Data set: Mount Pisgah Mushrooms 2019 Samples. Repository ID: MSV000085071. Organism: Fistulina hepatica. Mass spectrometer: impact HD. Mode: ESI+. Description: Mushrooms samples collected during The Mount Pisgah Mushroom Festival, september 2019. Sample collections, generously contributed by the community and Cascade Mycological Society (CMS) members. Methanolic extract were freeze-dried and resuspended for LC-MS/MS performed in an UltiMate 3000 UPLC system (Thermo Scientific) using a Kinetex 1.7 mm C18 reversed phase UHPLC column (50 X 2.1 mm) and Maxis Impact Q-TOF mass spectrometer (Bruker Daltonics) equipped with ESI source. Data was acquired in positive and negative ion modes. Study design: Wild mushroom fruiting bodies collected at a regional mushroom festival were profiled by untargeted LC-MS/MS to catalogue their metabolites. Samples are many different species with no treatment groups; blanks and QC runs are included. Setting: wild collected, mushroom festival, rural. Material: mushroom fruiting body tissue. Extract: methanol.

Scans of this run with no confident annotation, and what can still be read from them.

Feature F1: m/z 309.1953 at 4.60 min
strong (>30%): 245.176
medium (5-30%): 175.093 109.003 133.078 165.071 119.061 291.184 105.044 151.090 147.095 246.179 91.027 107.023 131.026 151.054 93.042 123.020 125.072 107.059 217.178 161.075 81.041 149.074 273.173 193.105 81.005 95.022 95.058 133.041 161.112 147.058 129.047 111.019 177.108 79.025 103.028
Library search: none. No formula scored well. Mass differences fit H2O to 291.184. Fragments with one fitting formula: 105.044 C6H5N2+.

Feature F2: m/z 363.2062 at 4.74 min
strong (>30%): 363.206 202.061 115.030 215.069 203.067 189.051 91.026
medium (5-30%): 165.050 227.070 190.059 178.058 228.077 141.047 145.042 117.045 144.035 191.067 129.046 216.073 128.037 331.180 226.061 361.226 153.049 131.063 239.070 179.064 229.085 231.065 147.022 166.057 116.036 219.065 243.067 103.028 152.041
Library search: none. No formula scored well. Mass differences fit CH4O to 331.180. Fragments with one fitting formula: 117.045 C7H5N2+.

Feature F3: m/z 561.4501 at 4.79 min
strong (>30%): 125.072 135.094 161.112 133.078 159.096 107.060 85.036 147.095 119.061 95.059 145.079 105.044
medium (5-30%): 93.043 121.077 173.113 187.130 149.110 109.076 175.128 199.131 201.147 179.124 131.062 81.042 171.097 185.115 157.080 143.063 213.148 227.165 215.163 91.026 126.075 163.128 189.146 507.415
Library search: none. No formula scored well. Mass differences fit 3 H2O to 507.415. Fragments with one fitting formula: 109.076 C6H9N2+, 107.060 C6H7N2+.

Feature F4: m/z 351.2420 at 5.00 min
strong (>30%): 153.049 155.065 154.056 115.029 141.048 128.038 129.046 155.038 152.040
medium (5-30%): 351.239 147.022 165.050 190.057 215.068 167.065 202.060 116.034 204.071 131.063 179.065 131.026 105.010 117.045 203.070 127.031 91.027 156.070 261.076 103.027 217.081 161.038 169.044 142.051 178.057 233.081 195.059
Tentative composition C23H31N2O+. A better scan would help confirm this. Much of the strong signal is not assigned to this ion.

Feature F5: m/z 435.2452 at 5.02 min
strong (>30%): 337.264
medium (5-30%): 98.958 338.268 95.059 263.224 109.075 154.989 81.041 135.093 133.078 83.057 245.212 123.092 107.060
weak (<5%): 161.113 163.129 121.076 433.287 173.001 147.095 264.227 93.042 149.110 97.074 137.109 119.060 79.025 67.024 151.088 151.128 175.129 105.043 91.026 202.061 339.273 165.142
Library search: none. No formula scored well. Fragments with one fitting formula: 123.092 C7H11N2+, 107.060 C6H7N2+.

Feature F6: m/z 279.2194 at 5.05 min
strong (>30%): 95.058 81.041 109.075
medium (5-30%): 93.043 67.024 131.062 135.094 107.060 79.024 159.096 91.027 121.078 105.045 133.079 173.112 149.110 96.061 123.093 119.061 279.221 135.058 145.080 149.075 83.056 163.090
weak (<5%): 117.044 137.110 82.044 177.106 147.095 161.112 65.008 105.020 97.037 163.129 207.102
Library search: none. No formula scored well. Fragments with one fitting formula: 119.061 C7H7N2+, 107.060 C6H7N2+, 105.045 C6H5N2+.

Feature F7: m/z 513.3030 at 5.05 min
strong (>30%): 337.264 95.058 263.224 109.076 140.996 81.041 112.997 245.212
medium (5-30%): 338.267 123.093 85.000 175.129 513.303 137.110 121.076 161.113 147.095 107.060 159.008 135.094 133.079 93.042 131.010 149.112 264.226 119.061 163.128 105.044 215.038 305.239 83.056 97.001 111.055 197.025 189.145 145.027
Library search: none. No formula scored well. Fragments with one fitting formula: 121.076 C7H9N2+, 111.055 C5H7N2O+, 109.076 C6H9N2+, 107.060 C6H7N2+.

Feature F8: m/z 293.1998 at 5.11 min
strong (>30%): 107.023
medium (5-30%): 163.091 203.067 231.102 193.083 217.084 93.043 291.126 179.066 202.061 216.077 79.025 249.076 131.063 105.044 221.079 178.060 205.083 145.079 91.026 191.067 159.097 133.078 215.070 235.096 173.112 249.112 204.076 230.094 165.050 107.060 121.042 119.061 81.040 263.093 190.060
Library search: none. No formula scored well. Fragments with one fitting formula: 119.061 C7H7N2+, 107.060 C6H7N2+.

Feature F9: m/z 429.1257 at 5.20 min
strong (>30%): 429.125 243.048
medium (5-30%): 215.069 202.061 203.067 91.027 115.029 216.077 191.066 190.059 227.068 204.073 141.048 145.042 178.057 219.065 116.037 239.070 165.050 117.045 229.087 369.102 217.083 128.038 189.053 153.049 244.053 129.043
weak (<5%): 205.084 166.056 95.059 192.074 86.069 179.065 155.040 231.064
Possibly a dimer of the ion at 215.069. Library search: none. No formula scored well. Mass differences fit C2H4O2 to 369.102.

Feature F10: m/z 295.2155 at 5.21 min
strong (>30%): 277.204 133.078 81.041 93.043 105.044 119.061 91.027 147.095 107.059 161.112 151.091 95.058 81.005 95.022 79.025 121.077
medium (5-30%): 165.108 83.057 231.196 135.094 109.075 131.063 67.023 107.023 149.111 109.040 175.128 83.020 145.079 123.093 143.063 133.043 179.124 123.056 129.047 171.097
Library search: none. No formula scored well. Mass differences fit H2O to 277.204. Fragments with one fitting formula: 109.075 C6H9N2+.

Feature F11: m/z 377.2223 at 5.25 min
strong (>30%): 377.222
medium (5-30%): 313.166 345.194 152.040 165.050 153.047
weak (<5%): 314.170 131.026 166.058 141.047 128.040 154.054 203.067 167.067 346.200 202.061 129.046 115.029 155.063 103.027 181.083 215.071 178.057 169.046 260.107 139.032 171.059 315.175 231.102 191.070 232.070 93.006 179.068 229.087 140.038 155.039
Tentative composition C24H29N2O2+.

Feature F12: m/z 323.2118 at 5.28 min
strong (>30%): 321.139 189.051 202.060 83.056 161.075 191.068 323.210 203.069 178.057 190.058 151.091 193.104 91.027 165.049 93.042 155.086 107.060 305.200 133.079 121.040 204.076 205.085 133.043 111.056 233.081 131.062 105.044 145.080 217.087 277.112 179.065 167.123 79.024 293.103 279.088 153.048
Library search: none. No formula scored well. Mass differences fit H2O to 305.200. Fragments with one fitting formula: 111.056 C5H7N2O+, 107.060 C6H7N2+, 105.044 C6H5N2+.

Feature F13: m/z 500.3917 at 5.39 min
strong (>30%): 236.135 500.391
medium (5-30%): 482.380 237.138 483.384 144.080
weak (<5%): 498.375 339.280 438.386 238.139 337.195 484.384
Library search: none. No formula scored well. Mass differences fit H2O to 482.380. Fragments with one fitting formula: 144.080 C10H10N+.

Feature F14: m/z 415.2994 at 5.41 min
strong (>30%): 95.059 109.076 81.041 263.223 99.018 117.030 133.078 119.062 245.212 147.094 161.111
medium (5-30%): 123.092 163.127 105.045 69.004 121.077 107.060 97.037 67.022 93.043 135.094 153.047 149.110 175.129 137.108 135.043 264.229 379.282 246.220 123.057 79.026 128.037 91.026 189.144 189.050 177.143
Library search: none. No formula scored well. Fragments with one fitting formula: 123.092 C7H11N2+, 109.076 C6H9N2+, 107.060 C6H7N2+, 105.045 C6H5N2+, 99.018 C3H3N2O2+.

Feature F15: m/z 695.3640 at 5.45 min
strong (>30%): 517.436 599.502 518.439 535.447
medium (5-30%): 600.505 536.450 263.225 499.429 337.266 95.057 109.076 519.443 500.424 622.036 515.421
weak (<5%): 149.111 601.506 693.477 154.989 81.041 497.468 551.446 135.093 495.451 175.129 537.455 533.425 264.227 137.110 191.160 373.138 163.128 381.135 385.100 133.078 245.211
Tentative composition C44H47N4O4+. A better scan would help confirm this. Much of the strong signal is not assigned to this ion.

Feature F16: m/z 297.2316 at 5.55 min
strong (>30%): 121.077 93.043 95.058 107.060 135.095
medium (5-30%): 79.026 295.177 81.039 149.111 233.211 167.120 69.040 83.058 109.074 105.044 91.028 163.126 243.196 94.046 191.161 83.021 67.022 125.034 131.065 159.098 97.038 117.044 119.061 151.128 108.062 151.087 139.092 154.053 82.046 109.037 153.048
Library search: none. No formula scored well. Fragments with one fitting formula: 117.044 C7H5N2+, 107.060 C6H7N2+, 105.044 C6H5N2+.
